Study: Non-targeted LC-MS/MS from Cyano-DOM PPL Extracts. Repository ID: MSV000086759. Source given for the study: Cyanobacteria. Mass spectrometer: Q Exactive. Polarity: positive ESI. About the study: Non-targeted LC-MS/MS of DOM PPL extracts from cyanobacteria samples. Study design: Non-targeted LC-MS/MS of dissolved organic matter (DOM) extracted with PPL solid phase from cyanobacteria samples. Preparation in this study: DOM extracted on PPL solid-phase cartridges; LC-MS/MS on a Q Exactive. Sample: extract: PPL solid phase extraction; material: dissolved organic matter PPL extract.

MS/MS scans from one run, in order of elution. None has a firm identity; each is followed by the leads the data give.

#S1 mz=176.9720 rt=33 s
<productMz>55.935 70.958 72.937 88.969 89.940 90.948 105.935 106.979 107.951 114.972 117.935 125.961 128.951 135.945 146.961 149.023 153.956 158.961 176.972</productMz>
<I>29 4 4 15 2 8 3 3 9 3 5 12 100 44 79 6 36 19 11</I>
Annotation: Reads as inorganic or metal-containing ion. Confidence 0.80.

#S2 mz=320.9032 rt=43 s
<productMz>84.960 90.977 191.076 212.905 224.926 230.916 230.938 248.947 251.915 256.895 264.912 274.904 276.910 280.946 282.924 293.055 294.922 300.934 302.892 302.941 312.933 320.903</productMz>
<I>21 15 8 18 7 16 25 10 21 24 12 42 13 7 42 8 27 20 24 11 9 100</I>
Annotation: Reads as inorganic or metal-containing ion. Confidence 0.80.

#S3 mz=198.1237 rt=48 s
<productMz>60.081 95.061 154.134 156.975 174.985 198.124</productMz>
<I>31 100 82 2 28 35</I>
<assignment>"C3H10N+ loss of C6H6N2O2" "C5H7N2+ loss of C4H9NO2" "C8H16N3+ loss of CO2" "" "" "precursor"</assignment>
Annotation: [M+H]+ of C9H15N3O2; best candidate, uncertain: Hercynine, C[N+](C)(C)C(Cc1cnc[nH]1)C(=O)[O-]. Class: Carboxylic acids and derivatives. Confidence 0.70.
Candidates for C9H15N3O2 [M+H]+, with the chance of each: Hercynine, C[N+](C)(C)C(Cc1cnc[nH]1)C(=O)[O-] (70%); none of these (30%)

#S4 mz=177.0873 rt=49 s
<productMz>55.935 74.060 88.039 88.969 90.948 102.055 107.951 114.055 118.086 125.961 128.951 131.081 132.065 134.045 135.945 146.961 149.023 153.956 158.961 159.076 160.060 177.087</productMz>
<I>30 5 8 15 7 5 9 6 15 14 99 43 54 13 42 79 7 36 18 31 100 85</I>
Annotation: [M+H]+ of C6H12N2O4, probably 2-[2-aminoethyl(carboxymethyl)amino]acetic acid, NCCN(CC(=O)O)CC(=O)O.

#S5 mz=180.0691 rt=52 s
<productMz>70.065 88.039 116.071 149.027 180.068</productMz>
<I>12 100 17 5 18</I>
<assignment>"C4H8N+ loss of C2H6O3S" "C3H6NO2+ loss of C3H8OS" "C5H10NO2+ (piece *CCC(NC)C(=O)O)" "C5H9O3S+ loss of CH5N" "precursor"</assignment>
Annotation: [M+H]+ of C6H13NO3S, probably 2-(methylamino)-4-methylsulfinylbutanoic acid, CNC(CC[S+](C)[O-])C(=O)O. Class: Carboxylic acids and derivatives. Confidence 0.74.
Candidates for C6H13NO3S [M+H]+, with the chance of each: 2-(methylamino)-4-methylsulfinylbutanoic acid, CNC(CC[S+](C)[O-])C(=O)O (74%); none of these (26%)

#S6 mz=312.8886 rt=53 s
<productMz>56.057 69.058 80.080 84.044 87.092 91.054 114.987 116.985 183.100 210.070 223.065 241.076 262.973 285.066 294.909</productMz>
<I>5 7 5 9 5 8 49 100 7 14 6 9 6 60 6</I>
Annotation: Low-mass fragments fit 91.054 C7H7+, 87.092 C4H11N2+, 84.044 C4H6NO+.

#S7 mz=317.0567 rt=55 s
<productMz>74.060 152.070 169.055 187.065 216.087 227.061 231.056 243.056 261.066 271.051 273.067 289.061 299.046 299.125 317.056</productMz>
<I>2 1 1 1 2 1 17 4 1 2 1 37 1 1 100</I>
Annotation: Neutral losses: CO to 289.061, C2H2O3 to 243.056, C3H2O3 to 231.056. Low-mass fragments fit 74.060 C3H8NO+. Formula candidates: C13H14N2NaO4S+ (93% of fragment height).

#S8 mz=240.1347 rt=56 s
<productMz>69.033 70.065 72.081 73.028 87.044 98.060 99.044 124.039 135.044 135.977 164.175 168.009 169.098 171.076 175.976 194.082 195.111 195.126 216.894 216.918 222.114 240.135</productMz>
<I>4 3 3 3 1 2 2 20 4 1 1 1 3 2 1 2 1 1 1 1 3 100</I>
<assignment>"C4H5O+ loss of C7H13N3O2" "C4H8N+ loss of C7H10N2O3" "C4H10N+ loss of C7H8N2O3" "C3H5O2+ loss of C8H13N3O" "C4H7O2+ loss of C7H11N3O" "C5H8NO+ loss of C6H10N2O2" "C5H7O2+ loss of C6H11N3O" "C6H6NO2+ loss of C5H12N2O" "C8H7O2+ loss of C3H11N3O" "" "" "" "C8H13N2O2+ loss of C3H5NO" "C7H11N2O3+ loss of C4H7N" "" "C10H12NO3+ loss of CH6N2" "" "" "" "" "" "precursor"</assignment>
Annotation: Tentative composition C11H18N3O3+. Confidence 0.53.

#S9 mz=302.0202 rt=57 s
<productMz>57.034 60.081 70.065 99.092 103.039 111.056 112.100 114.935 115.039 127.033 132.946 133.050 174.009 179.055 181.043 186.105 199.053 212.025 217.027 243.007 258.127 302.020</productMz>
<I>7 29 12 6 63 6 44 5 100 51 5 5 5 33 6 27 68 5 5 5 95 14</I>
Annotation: Low-mass fragments fit 111.056 C5H7N2O+, 99.092 C5H11N2+, 70.065 C4H8N+, 60.081 C3H10N+, 57.034 C3H5O+.

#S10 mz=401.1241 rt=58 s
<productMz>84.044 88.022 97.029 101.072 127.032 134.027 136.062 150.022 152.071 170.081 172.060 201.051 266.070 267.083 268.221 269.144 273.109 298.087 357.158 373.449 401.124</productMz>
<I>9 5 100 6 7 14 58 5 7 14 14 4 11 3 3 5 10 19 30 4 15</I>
<assignment>"C4H6NO+" "C3H6NS+" "C5H5O2+" "C4H9N2O+" "C5H7N2S+" "C4H8NO2S+" "C5H6N5+" "C4H8NO3S+" "C8H10NO2+" "C8H12NO3+" "C7H10NO4+" "" "" "" "" "C12H21N4OS+ loss of C2N2O5" "" "C12H16N3O4S+ loss of C2H5N3O2" "" "" "precursor"</assignment>
Annotation: [M+H]+ of C14H20N6O6S; best candidate, uncertain: Nc1ncnc2c1ncn2C1OC(CS(=O)CCC(N)C(=O)O)C(O)C1O. Class: 5'-deoxyribonucleosides. Confidence 0.59.
Candidates for C14H20N6O6S [M+H]+, with the chance of each: Nc1ncnc2c1ncn2C1OC(CS(=O)CCC(N)C(=O)O)C(O)C1O (59%); none of these (41%)

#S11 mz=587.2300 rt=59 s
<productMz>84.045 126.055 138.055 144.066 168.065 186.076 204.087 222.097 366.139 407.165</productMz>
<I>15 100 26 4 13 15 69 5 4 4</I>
<assignment>"C4H6NO+" "C6H8NO2+" "C7H8NO2+" "C6H10NO3+" "C8H10NO3+" "C8H12NO4+" "C8H14NO5+" "C8H16NO6+" "" ""</assignment>
Annotation: C22H39N2O16+; most likely C22H38N2O16 as [M+H]+. No structure assigned. Class: Organooxygen compounds. Confidence 0.99.
Candidates for C22H38N2O16 [M+H]+, with the chance of each: beta-Gal-(1->3)-[beta-GlcNAc-(1->6)]-GalNAc, CC(=O)NC1C(OCC2OC(O)C(NC(C)=O)C(OC3OC(CO)C(O)C(O)C3O)C2O)OC(CO)C(O)C1O (22%); none of these (78%)

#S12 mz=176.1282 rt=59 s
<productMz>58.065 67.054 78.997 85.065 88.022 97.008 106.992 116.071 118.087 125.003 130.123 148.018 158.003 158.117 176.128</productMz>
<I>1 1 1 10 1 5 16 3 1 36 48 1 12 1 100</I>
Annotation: Ion formula C8H18NO3+; adduct and structure open.

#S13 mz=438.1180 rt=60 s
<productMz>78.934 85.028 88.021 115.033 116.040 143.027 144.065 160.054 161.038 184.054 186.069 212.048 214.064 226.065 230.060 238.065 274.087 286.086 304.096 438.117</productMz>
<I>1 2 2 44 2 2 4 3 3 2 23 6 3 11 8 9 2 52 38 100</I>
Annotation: Low-mass fragments fit 144.065 C6H10NO3+. Formula candidates: C15H24N3O10S+ (98% of fragment height).

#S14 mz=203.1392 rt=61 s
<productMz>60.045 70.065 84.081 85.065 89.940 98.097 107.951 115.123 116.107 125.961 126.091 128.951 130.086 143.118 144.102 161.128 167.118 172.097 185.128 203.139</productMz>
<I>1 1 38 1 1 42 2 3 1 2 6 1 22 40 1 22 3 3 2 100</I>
<assignment>"" "" "C5H10N+ loss of C4H9NO3" "" "" "C6H12N+ loss of C3H7NO3" "" "C6H15N2+ loss of C3H4O3" "" "" "C7H12NO+ loss of C2H7NO2" "" "C6H12NO2+ loss of C3H7NO" "C7H15N2O+ loss of C2H4O2" "" "C7H17N2O2+ loss of C2H2O" "C9H15N2O+ loss of 2 H2O" "C8H14NO3+ loss of CH5N" "" "precursor"</assignment>
Annotation: [M+H]+ of C9H18N2O3, probably N2-acetyl,N6-methyllysine, CNCCCCC(NC(C)=O)C(=O)O. Class: Carboxylic acids and derivatives. Confidence 0.75.
Candidates for C9H18N2O3 [M+H]+, with the chance of each: N2-acetyl,N6-methyllysine, CNCCCCC(NC(C)=O)C(=O)O (75%); none of these (25%)

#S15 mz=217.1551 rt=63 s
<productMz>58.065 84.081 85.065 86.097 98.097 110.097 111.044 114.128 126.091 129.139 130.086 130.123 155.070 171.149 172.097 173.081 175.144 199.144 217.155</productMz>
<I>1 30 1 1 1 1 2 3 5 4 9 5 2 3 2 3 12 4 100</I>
<assignment>"" "C5H10N+ loss of C5H11NO3" "" "" "C6H12N+ loss of C4H9NO3" "" "C6H7O2+ loss of C4H14N2O" "C7H16N+ loss of C3H5NO3" "C7H12NO+ loss of C3H9NO2" "C7H17N2+ loss of C3H4O3" "C6H12NO2+ loss of C4H9NO" "C7H16NO+ loss of C3H5NO2" "" "C9H19N2O+ loss of CH2O2" "C8H14NO3+ loss of C2H7N" "" "C8H19N2O2+ loss of C2H2O" "C10H19N2O2+ loss of H2O" "precursor"</assignment>
Annotation: [M+H]+ of C10H20N2O3; best candidate, uncertain: N2-acetyl,N6,N6-dimethyllysine, CC(=O)NC(CCCCN(C)C)C(=O)O. Class: Carboxylic acids and derivatives. Confidence 0.68.
Candidates for C10H20N2O3 [M+H]+, with the chance of each: N2-acetyl,N6,N6-dimethyllysine, CC(=O)NC(CCCCN(C)C)C(=O)O (68%); none of these (32%)

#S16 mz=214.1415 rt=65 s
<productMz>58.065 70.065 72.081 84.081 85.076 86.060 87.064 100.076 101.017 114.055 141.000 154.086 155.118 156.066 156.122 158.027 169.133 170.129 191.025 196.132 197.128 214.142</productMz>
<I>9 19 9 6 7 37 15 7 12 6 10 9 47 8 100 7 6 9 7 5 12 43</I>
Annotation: Ion formula C9H21NNaO3+; adduct and structure open. This ion alone may not settle the call.

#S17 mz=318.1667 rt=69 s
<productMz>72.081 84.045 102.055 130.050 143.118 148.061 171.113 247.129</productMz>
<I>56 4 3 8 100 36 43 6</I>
<assignment>"C4H10N+" "" "" "C5H8NO3+ loss of C8H16N2O3" "C7H15N2O+ loss of C6H9NO5" "C5H10NO4+ loss of C8H14N2O2" "C8H15N2O2+ loss of C5H9NO4" "C10H19N2O5+ loss of C3H5NO"</assignment>
Annotation: Tentatively Ala-Val-Glu, CC(N)C(=O)NC(C(=O)NC(CCC(=O)O)C(=O)O)C(C)C or a related isomer (C13H23N3O6, [M+H]+). Class: Polypeptides. Confidence 0.52.
Candidates for C13H23N3O6 [M+H]+, with the chance of each: Ala-Val-Glu, CC(N)C(=O)NC(C(=O)NC(CCC(=O)O)C(=O)O)C(C)C (29%); none of these (71%)

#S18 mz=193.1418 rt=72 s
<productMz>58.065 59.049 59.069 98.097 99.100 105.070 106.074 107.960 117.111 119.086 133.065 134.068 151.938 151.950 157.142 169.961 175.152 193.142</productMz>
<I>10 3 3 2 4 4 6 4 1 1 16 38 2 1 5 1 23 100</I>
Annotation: Ion formula C12H18NO+; adduct and structure open. The selected precursor is its M+1 isotope peak.

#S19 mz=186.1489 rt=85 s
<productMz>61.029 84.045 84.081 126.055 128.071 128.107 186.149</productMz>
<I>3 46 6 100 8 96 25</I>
<assignment>"" "C4H6NO+ loss of C6H14O" "C5H10N+ loss of C5H10O2" "" "C6H10NO2+ loss of C4H10" "C7H14NO+ loss of C3H6O" "precursor"</assignment>
Annotation: C10H20NO2+; most likely C10H19NO2 as [M+H]+. No structure assigned. Confidence 0.83.

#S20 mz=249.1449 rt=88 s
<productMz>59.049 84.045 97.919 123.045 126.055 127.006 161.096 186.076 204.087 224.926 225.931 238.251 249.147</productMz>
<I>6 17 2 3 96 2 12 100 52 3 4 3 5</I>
<assignment>"C3H7O+ loss of C7H14N2O4" "C4H6NO+ loss of C6H15NO4" "" "" "C6H8NO2+ loss of C4H13NO3" "" "" "C8H12NO4+ loss of C2H9NO" "C8H14NO5+ loss of C2H7N" "" "" "" "precursor"</assignment>
Annotation: Tentative composition C10H21N2O5+. Confidence 0.58.
Candidates for C10H20N2O5 [M+H]+, with the chance of each: CC(=O)NC1C(O)C(O)C(CO)OC1N(C)C (in silico) (15%); none of these (85%)

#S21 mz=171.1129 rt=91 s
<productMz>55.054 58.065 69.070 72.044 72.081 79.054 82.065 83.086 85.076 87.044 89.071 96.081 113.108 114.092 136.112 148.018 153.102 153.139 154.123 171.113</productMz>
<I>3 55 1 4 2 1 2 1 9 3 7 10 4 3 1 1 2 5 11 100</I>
<assignment>"C4H7+ loss of C4H8N2O2" "C3H8N+ loss of C5H7NO2" "" "C3H6NO+ loss of C5H9NO" "" "" "" "" "C4H9N2+ loss of C4H6O2" "C4H7O2+ loss of C4H8N2" "C3H9N2O+ loss of C5H6O" "C6H10N+ loss of C2H5NO2" "C6H13N2+ loss of C2H2O2" "C6H12NO+ loss of C2H3NO" "" "" "" "" "" "precursor"</assignment>
Annotation: C8H15N2O2+; most likely C8H14N2O2 as [M+H]+. No structure assigned. Confidence 0.79.

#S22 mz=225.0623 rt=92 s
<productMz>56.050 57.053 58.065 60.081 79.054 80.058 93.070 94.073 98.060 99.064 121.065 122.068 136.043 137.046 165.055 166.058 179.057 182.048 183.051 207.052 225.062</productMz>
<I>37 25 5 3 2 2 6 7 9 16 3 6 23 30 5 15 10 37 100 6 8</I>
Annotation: Ion formula C7H14NO5S+; adduct and structure open. The selected precursor is its M+1 isotope peak.
